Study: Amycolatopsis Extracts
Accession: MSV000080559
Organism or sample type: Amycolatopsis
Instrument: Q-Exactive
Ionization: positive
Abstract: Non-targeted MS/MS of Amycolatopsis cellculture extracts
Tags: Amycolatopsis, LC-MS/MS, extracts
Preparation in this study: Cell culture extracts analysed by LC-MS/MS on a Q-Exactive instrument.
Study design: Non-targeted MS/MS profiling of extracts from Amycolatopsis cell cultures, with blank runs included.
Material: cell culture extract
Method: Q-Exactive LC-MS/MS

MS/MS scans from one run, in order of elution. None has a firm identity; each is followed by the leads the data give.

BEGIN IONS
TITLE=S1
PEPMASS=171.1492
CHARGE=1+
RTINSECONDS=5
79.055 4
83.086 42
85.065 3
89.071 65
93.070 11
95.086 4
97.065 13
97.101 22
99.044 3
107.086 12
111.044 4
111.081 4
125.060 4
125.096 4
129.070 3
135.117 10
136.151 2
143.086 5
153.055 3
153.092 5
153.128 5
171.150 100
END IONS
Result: C9H19N2O+; most likely C9H18N2O as [M+H]+. No structure assigned. Confidence 0.88.
Annotated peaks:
  79.055: C6H7+ (C3H12N2O lost)
  83.086: C6H11+ (C3H8N2O lost)
  85.065: C5H9O+ (C4H10N2 lost)
  89.071: C3H9N2O+ (C6H10 lost)
  93.070: C7H9+ (C2H10N2O lost)
  95.086: C7H11+ (C2H8N2O lost)
  97.065: C6H9O+ (C3H10N2 lost)
  97.101: C7H13+ (C2H6N2O lost)
  107.086: C8H11+ (CH8N2O lost)
  111.081: C7H11O+ (C2H8N2 lost)
  125.096: C8H13O+ (CH6N2 lost)
  171.150: C9H19N2O+ (precursor)

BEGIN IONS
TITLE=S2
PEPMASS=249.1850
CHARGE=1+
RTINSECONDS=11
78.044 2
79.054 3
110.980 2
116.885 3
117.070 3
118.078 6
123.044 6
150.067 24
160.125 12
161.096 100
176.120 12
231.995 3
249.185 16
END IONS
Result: C16H25O2+; most likely C16H24O2 as [M+H]+. No structure assigned. Confidence 0.84.
Annotated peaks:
  123.044: C7H7O2+
  150.067: C9H10O2+•
  160.125: C12H16+•
  161.096: C11H13O+ (C5H12O lost)
  176.120: C12H16O+•
  249.185: C16H25O2+ (precursor)

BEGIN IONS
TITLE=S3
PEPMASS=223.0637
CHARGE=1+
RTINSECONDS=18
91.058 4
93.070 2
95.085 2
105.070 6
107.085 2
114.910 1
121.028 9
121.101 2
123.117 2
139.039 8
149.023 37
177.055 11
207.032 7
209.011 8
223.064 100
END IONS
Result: Reads as calcium adduct ion (CaC10H15O3+). Confidence 0.57.

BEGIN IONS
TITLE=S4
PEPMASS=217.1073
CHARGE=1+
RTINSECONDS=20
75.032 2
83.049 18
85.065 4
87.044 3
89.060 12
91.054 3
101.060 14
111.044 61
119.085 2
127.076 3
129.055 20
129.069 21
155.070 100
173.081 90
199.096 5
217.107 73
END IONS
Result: Tentatively Lactone G (AA-DEG), O=C1CCCCC(=O)OCCOCCO1 or a related isomer (C10H16O5, [M+H]+). Confidence 0.62.
Annotated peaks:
  83.049: C5H7O+
  89.060: C4H9O2+
  101.060: C5H9O2+
  111.044: C6H7O2+
  129.055: C6H9O3+ (C4H8O2 lost)
  155.070: C8H11O3+ (C2H6O2 lost)
  173.081: C8H13O4+ (C2H4O lost)
  199.096: C10H15O4+ (H2O lost)
  217.107: C10H17O5+ (precursor)
Candidates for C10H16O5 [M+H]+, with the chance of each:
  0.39 Lactone G (AA-DEG), O=C1CCCCC(=O)OCCOCCO1
  0.61 not listed

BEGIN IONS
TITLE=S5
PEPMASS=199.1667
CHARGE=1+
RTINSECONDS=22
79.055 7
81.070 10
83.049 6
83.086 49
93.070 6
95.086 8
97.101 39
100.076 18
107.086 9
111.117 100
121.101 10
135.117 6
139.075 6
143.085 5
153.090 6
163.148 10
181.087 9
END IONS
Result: No formula scored well. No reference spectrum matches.

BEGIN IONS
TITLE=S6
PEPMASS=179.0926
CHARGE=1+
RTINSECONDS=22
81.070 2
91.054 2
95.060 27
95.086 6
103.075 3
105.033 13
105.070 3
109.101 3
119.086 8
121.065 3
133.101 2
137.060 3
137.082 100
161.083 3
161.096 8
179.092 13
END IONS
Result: C8H11N4O+; most likely C8H10N4O as [M+H]+. No structure assigned. This scan alone may not settle the call. Confidence 0.77.
Annotated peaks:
  95.060: C5H7N2+ (C3H4N2O lost)
  137.082: C6H9N4+ (C2H2O lost)
  179.092: C8H11N4O+ (precursor)

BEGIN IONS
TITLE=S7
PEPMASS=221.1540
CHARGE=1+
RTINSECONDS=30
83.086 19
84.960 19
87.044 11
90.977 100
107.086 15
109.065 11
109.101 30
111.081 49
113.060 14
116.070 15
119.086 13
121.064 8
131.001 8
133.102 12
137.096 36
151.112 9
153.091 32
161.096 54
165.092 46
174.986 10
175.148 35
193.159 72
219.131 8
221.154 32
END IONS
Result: C14H21O2+; most likely C14H20O2 as [M+H]+. No structure assigned. Confidence 0.88.
Annotated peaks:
  83.086: C6H11+
  87.044: C4H7O2+
  107.086: C8H11+
  109.065: C7H9O+
  109.101: C8H13+
  111.081: C7H11O+
  113.060: C6H9O2+
  119.086: C9H11+
  121.064: C8H9O+
  133.102: C10H13+ (C4H8O2 lost)
  137.096: C9H13O+ (C5H8O lost)
  151.112: C10H15O+ (C4H6O lost)
  153.091: C9H13O2+ (C5H8 lost)
  161.096: C11H13O+ (C3H8O lost)
  165.092: C10H13O2+ (C4H8 lost)
  175.148: C13H19+ (CH2O2 lost)
  193.159: C13H21O+ (CO lost)
  221.154: C14H21O2+ (precursor)

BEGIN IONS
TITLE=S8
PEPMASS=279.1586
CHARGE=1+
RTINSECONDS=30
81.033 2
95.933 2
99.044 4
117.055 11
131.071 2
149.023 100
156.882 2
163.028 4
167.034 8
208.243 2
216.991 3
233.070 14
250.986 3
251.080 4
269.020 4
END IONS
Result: C16H23O4+; most likely C16H22O4 as [M+H]+. No structure assigned. Class: Benzene and substituted derivatives. Confidence 0.89.
Annotated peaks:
  99.044: C5H7O2+
  117.055: C5H9O3+
  149.023: C8H5O3+
  167.034: C8H7O4+
Candidates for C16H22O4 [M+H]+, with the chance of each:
  0.13 Diisobutyl phthalate, CC(C)COC(=O)c1ccccc1C(=O)OCC(C)C
  0.05 Octyl hydrogen phthalate, CCCCCCCCOC(=O)c1ccccc1C(=O)O
  0.04 Dibutyl phthalate, CCCCOC(=O)c1ccccc1C(=O)OCCCC
  0.03 2-Methyl butyl propyl phthalate, CCCOC(=O)c1ccccc1C(=O)OCC(C)CC
  0.75 not listed

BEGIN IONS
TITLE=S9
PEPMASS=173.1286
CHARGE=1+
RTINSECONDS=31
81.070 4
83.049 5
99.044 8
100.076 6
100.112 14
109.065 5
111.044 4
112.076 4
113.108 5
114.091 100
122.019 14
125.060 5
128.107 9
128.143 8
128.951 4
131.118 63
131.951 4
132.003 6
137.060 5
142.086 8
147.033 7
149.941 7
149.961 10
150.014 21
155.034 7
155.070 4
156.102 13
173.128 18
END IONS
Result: C8H17N2O2+; most likely C8H16N2O2 as [M+H]+. No structure assigned. This scan alone may not settle the call. Confidence 0.91.
Annotated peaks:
  83.049: C5H7O+ (C3H10N2O lost)
  99.044: C5H7O2+ (C3H10N2 lost)
  100.076: C5H10NO+ (C3H7NO lost)
  100.112: C6H14N+ (C2H3NO2 lost)
  109.065: C7H9O+ (CH8N2O lost)
  112.076: C6H10NO+ (C2H7NO lost)
  113.108: C6H13N2+ (C2H4O2 lost)
  114.091: C6H12NO+ (C2H5NO lost)
  128.107: C7H14NO+ (CH3NO lost)
  131.118: C6H15N2O+ (C2H2O lost)
  142.086: C7H12NO2+ (CH5N lost)
  156.102: C8H14NO2+ (NH3 lost)
  173.128: C8H17N2O2+ (precursor)
Candidates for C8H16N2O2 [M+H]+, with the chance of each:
  0.13 N-(4-acetamidobutyl)acetamide, CC(=O)NCCCCNC(C)=O
  0.03 CCNC(=O)CCCNC(C)=O (in silico)
  0.84 not listed

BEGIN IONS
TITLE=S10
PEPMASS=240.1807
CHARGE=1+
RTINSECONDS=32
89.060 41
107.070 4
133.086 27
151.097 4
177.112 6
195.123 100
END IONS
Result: [M+NH4]+ of C10H22O5, probably 3,6,9,12-Tetraoxatetradecan-1-ol, CCOCCOCCOCCOCCO. Class: Organooxygen compounds. Confidence 0.73.
Annotated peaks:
  89.060: C4H9O2+
  107.070: C4H11O3+ (*OCCOCCO)
  151.097: C6H15O4+ (*OCCOCCOCCO)
  177.112: C8H17O4+ (C2H9NO lost)
  195.123: C8H19O5+ (C2H7N lost)
Candidates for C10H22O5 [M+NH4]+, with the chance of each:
  0.73 3,6,9,12-Tetraoxatetradecan-1-ol, CCOCCOCCOCCOCCO
  0.27 not listed

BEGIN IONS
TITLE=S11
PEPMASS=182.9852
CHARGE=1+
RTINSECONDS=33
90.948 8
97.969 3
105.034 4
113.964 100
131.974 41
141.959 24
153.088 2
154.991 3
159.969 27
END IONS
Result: Likely inorganic or metal-containing ion. Confidence 0.80.

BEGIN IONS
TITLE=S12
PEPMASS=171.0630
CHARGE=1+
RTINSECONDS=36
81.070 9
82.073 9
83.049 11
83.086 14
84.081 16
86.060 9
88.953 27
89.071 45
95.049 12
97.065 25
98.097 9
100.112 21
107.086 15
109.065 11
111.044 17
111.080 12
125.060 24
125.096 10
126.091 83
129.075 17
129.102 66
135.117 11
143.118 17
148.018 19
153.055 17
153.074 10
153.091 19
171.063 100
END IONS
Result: Low-mass fragments fit 89.071 C3H9N2O+. No formula scored well. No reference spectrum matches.

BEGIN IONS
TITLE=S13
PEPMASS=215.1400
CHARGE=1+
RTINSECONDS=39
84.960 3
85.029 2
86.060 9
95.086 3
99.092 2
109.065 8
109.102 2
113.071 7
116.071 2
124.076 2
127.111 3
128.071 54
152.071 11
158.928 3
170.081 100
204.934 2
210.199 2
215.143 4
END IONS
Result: Ion formula probably C10H19N2O3+. This scan alone may not settle the call. Confidence 0.62.
Annotated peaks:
  86.060: C4H8NO+
  109.065: C7H9O+
  113.071: C5H9N2O+
  128.071: C6H10NO2+ (C4H9NO lost)
  152.071: C8H10NO2+ (C2H9NO lost)
  170.081: C8H12NO3+ (C2H7N lost)

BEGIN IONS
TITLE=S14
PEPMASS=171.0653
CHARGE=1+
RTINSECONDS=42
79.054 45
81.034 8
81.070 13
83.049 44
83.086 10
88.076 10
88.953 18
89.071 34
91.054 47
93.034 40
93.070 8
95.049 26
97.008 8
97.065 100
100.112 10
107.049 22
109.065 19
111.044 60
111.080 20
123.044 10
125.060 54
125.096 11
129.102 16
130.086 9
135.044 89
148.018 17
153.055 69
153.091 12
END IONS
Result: Mass differences fit H2O to 153.055, 2 H2O to 135.044, C2H4O2 to 111.044, C2H2O3 to 97.065. Low-mass fragments fit 93.070 C7H9+, 91.054 C7H7+, 89.071 C3H9N2O+, 83.086 C6H11+, 81.070 C6H9+, 79.054 C6H7+. No formula scored well. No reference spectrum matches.

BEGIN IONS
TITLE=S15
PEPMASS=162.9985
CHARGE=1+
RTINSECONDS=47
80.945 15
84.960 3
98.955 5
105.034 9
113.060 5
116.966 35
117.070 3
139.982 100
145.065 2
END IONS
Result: Likely inorganic or metal-containing ion. Confidence 0.80.
